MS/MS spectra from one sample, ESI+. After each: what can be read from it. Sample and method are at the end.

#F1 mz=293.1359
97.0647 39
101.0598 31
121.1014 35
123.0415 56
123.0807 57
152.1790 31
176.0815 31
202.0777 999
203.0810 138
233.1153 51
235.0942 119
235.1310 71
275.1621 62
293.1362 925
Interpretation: Best ion formula, uncertain: C14H22NaO5+. This spectrum alone may not be enough to confirm it. RT 13.2 min.

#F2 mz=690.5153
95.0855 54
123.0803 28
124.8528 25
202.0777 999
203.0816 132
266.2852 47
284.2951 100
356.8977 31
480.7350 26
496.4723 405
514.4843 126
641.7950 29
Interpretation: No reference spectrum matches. No formula scored well. Precursor loses C6H8O6 to 514.4843. By mass alone: 95.0855 C7H11+. RT 13.2 min.

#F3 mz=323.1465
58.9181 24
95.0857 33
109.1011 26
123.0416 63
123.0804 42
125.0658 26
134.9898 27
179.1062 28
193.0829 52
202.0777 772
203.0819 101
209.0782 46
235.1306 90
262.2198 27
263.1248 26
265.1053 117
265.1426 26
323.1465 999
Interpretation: Best ion formula, uncertain: C15H24NaO6+. RT 13.2 min.

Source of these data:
Listed for the study as a whole: Synechococcus, environmental samples
MS platform: Orbitrap Exploris 480
Study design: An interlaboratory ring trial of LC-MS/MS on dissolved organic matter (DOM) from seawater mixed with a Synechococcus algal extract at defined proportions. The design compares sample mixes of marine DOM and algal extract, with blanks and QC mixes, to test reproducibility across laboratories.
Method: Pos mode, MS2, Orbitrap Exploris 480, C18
Material: algal extract only
Study: DOM Interlab Ring Trial LCMS - Lab 26
